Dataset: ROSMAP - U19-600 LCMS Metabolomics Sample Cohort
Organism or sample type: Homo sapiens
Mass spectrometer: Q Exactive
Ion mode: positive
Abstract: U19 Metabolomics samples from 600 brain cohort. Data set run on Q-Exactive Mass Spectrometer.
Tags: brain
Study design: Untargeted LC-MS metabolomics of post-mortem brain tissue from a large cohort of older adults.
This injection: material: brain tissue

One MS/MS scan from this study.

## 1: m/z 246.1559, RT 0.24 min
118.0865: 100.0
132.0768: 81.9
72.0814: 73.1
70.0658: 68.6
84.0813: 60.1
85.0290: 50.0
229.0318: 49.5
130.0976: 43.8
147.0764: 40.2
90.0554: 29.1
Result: Best ion formula, uncertain: C9H20N5O3+. Class: Carboxylic acids and derivatives. Confidence 0.80.
Fragment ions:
- 70.0658 = C4H8N+ loss of C5H12N4O3
- 72.0814 = C4H10N+ loss of C5H10N4O3
- 84.0813 = C5H10N+ loss of C4H10N4O3
- 85.0290 = C4H5O2+ loss of C5H15N5O
- 90.0554 = C3H8NO2+ loss of C6H12N4O
- 118.0865 = C5H12NO2+ loss of C4H8N4O
- 130.0976 = C5H12N3O+ loss of C4H8N2O2
- 132.0768 = C4H10N3O2+ loss of C5H10N2O
- 147.0764 = C5H11N2O3+ loss of C4H9N3
Ranked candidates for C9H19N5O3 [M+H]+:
- alanylarginine, CC(N)C(=O)NC(CCCN=C(N)N)C(=O)O 32%
- Arginylalanine, CC(NC(=O)C(N)CCCNC(=N)N)C(=O)O 11%
- something else 57%
